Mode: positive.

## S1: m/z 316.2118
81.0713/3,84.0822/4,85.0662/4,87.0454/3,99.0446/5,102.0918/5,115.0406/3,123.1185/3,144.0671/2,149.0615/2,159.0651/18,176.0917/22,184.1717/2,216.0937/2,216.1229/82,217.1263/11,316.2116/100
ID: C16H30NO5+; most likely C16H29NO5 as [M+H]+. No structure assigned. A better scan would help confirm this. Confidence 0.92. RT 1.1 min.
Assigned peaks: 99.0446 = C5H7O2+ | 102.0918 = C5H12NO+ | 159.0651 = C7H11O4+ | 176.0917 = C7H14NO4+ | 216.1229 = C10H18NO4+ | 316.2116 = precursor
Possible structures for C16H29NO5 [M+H]+ (probability): 0.44 COC(=O)CCC(=O)OCCN1C(C)(C)CC(O)CC1(C)C | 0.05 C=C(CC(=O)OC)OOCCN1C(C)(C)CC(O)CC1(C)C | 0.03 COC(=O)CCC(=O)OCCN1C(C)(C)CCC(O)C1(C)C | 0.48 other

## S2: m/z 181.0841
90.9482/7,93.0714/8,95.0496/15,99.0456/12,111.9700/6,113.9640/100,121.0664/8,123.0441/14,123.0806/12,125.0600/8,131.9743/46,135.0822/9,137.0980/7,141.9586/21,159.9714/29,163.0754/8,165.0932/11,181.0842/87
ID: Ion formula probably C8H14NaO3+. This ion alone may not settle the call. Much of the strong signal is not assigned to this ion. RT 1.1 min.

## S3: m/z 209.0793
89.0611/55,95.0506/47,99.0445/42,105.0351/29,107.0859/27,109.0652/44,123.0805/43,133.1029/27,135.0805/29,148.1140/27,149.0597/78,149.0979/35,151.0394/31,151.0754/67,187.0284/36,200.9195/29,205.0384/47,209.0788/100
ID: Ion formula probably C9H14NaO4+. A better scan would help confirm this. RT 1.1 min.

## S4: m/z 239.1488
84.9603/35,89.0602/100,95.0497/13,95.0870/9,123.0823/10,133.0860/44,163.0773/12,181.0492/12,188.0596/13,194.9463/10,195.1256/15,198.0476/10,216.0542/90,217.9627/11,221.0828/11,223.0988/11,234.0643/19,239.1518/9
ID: Ion formula C10H23O6+; adduct and structure open. May be an in-source fragment. Much of the strong signal is not assigned to this ion. RT 1.1 min.

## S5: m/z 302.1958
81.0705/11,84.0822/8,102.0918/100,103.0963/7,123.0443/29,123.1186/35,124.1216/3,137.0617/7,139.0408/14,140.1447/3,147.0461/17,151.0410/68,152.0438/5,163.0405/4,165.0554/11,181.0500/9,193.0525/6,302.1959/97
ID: Tentatively CC1(C)CC(OC(=O)CCC(=O)O)CC(C)(C)N1CCO (C15H27NO5, [M+H]+). A better scan would help confirm this. Confidence 0.59. RT 1.1 min.
Assigned peaks: 81.0705 = C6H9+ | 102.0918 = C5H12NO+ | 123.0443 = C7H7O2+ | 165.0554 = C9H9O3+ | 302.1959 = precursor
Possible structures for C15H27NO5 [M+H]+ (probability): 0.59 CC1(C)CC(OC(=O)CCC(=O)O)CC(C)(C)N1CCO | 0.04 CC1(C)CC(O)CC(C)(C)N1CCOC(=O)CCC(=O)O | 0.03 CCON1C(C)(C)CC(OC(=O)CCC(=O)O)CC1(C)C | 0.03 CC(O)N1C(C)(C)CC(OC(=O)CCC(=O)O)CC1(C)C | 0.31 other

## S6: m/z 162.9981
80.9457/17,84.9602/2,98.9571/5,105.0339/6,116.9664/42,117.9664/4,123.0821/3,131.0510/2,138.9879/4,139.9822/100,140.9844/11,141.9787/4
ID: Reads as inorganic or metal-containing ion. Confidence 0.80. RT 1.2 min.

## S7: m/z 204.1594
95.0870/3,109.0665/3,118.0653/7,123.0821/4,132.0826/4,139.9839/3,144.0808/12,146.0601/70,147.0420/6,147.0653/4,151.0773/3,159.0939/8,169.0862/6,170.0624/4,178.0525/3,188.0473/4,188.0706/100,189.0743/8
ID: Ion formula probably C10H22NO3+. The call may need more than this one scan. Much of the strong signal is not assigned to this ion. RT 1.2 min.

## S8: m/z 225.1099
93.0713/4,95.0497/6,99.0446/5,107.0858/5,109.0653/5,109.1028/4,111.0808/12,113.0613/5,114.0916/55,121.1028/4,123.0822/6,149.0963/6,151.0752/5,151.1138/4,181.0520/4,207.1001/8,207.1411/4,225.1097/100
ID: Ion formula probably C10H18NaO4+. A better scan would help confirm this. RT 1.2 min.

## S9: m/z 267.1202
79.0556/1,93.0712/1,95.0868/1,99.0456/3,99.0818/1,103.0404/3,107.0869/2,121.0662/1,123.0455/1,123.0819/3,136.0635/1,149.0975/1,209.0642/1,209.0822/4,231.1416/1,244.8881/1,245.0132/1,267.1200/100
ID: Ion formula probably C12H20NaO5+. The call may need more than this one scan. RT 1.2 min.

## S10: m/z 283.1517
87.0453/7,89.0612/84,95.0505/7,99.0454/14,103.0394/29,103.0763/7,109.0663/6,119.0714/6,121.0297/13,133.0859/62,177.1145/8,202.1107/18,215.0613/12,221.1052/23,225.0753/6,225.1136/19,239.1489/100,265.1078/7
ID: Small ions: 133.0859 C6H13O3+, 103.0394 C4H7O3+. Often a marker: 133.0859 (polyethylene glycol unit); isomers are possible. RT 1.2 min.

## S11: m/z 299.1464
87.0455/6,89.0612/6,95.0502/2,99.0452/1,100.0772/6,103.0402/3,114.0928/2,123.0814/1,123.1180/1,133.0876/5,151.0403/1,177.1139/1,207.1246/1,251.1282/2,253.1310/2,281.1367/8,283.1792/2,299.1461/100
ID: Ion formula probably C13H24NaO6+. A better scan would help confirm this. RT 1.2 min.

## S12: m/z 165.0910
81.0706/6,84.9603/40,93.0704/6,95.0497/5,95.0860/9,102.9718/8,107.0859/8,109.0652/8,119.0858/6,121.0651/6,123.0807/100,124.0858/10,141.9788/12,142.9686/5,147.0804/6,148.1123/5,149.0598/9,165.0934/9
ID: C10H13O2+; most likely C10H12O2 as [M+H]+. No structure assigned. Confidence 0.83. RT 1.2 min.
Assigned peaks: 81.0706 = C6H9+ | 93.0704 = C7H9+ | 95.0497 = C6H7O+ | 95.0860 = C7H11+ | 107.0859 = C8H11+ | 109.0652 = C7H9O+ | 119.0858 = C9H11+ | 121.0651 = C8H9O+ | 147.0804 = C10H11O+ | 149.0598 = C9H9O2+

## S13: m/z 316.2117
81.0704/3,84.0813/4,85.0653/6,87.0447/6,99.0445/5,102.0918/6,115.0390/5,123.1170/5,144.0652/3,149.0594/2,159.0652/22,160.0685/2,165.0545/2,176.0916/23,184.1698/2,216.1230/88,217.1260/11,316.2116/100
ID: Tentatively COC(=O)CCC(=O)OCCN1C(C)(C)CC(O)CC1(C)C (C16H29NO5, [M+H]+). Confidence 0.65. RT 1.2 min.
Assigned peaks: 84.0813 = C5H10N+ | 85.0653 = C5H9O+ | 87.0447 = C4H7O2+ | 99.0445 = C5H7O2+ | 102.0918 = C5H12NO+ | 115.0390 = C5H7O3+ | 123.1170 = C9H15+ | 159.0652 = C7H11O4+ | 176.0916 = C7H14NO4+ | 216.1230 = C10H18NO4+ | 316.2116 = precursor
Possible structures for C16H29NO5 [M+H]+ (probability): 0.65 COC(=O)CCC(=O)OCCN1C(C)(C)CC(O)CC1(C)C | 0.06 C=C(CC(=O)OC)OOCCN1C(C)(C)CC(O)CC1(C)C | 0.03 COC(=O)CCC(=O)OCCN1C(C)(C)CCC(O)C1(C)C | 0.26 other

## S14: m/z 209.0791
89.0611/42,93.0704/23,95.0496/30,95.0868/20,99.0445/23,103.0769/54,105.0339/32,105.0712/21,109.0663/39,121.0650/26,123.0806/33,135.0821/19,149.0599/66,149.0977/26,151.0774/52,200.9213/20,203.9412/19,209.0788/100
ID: Ion formula probably C9H14NaO4+. A better scan would help confirm this. RT 1.2 min.

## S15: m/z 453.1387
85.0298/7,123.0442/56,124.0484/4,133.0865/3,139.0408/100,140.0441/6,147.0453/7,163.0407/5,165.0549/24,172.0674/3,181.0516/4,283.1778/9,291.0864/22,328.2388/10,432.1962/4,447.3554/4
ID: Ion formula C21H25O11+; adduct and structure open. A better scan would help confirm this. Much of the strong signal is not assigned to this ion. RT 1.2 min.

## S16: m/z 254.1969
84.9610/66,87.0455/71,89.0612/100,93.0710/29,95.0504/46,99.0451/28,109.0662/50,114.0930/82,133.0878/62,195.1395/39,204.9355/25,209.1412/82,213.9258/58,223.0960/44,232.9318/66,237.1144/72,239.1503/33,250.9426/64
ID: Ion formula probably C11H28NO5+. A better scan would help confirm this. Much of the strong signal is not assigned to this ion. RT 1.2 min.

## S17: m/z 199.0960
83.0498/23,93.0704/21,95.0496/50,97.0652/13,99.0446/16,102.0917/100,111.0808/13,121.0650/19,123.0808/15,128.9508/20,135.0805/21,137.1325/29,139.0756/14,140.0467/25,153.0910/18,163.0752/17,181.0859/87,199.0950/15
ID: C10H15O4+; most likely C10H14O4 as [M+H]+. No structure assigned. Confidence 0.92. RT 1.2 min.
Assigned peaks: 83.0498 = C5H7O+ | 93.0704 = C7H9+ | 95.0496 = C6H7O+ | 97.0652 = C6H9O+ | 99.0446 = C5H7O2+ | 111.0808 = C7H11O+ | 121.0650 = C8H9O+ | 139.0756 = C8H11O2+ | 140.0467 = C7H8O3+• | 153.0910 = C9H13O2+ | 163.0752 = C10H11O2+ | 181.0859 = C10H13O3+ | 199.0950 = precursor

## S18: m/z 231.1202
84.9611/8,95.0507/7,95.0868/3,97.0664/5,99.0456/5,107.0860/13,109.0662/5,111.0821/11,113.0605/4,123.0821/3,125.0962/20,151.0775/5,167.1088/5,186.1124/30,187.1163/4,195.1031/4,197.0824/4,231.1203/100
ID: Ion formula C9H20NaO5+; adduct and structure open. This ion alone may not settle the call. RT 1.2 min.

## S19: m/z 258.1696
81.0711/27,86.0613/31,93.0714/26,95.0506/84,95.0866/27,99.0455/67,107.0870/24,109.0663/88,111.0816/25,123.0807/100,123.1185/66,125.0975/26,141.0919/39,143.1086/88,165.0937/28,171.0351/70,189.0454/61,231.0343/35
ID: Small ions: 141.0919 C8H13O2+. RT 1.3 min.

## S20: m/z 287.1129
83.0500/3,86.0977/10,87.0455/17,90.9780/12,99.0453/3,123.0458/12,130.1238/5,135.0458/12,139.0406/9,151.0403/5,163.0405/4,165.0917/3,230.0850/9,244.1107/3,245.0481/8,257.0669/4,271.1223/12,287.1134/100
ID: Small ions: 165.0917 C10H13O2+. RT 1.3 min.

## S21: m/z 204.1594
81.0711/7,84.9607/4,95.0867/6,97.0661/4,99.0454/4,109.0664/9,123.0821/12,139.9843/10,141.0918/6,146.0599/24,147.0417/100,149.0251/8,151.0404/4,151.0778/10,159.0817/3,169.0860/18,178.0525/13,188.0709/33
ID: Ion formula probably C10H22NO3+. The call may need more than this one scan. Much of the strong signal is not assigned to this ion. RT 1.3 min.

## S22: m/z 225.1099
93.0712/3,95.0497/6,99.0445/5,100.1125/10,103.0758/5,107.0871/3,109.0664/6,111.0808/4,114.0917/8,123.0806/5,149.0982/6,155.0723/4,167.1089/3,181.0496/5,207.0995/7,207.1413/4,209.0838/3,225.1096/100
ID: Ion formula probably C10H18NaO4+. A better scan would help confirm this. RT 1.3 min.

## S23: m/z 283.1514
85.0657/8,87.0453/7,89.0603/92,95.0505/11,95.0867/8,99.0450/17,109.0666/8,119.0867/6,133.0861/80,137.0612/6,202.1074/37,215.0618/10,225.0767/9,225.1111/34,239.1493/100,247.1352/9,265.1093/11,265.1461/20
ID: Small ions: 133.0861 C6H13O3+, 89.0603 C4H9O2+. Often a marker: 133.0861 (polyethylene glycol unit), 89.0603 (polyethylene glycol unit); isomers are possible. RT 1.3 min.

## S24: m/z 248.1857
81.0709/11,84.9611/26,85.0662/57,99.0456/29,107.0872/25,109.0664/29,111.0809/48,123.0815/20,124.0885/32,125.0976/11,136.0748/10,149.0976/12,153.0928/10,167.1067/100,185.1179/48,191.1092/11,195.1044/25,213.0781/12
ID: C12H26NO4+; most likely C12H22O4 as [M+NH4]+. No structure assigned. Confidence 0.82. RT 1.3 min.
Assigned peaks: 81.0709 = C6H9+ | 111.0809 = C7H11O+ | 167.1067 = C10H15O2+ | 185.1179 = C10H17O3+

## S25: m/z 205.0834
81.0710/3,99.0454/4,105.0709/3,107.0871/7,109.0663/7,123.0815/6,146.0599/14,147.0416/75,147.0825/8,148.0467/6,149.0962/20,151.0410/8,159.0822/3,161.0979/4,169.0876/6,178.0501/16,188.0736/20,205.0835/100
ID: C10H14NaO3+; most likely C10H14O3 as [M+Na]+. No structure assigned. This ion alone may not settle the call. Confidence 0.76. RT 1.3 min.
Assigned peaks: 81.0710 = C6H9+ | 105.0709 = C8H9+ | 147.0416 = C7H8NaO2+ | 205.0835 = precursor

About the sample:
Source given for the study: environmental samples
Mass spectrometer: Q Exactive
Preparation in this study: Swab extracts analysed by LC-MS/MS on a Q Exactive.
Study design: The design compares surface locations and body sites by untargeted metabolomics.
Area: Driver
Material: car surface swab
Data set: MS Human habitat Group 3
Keywords: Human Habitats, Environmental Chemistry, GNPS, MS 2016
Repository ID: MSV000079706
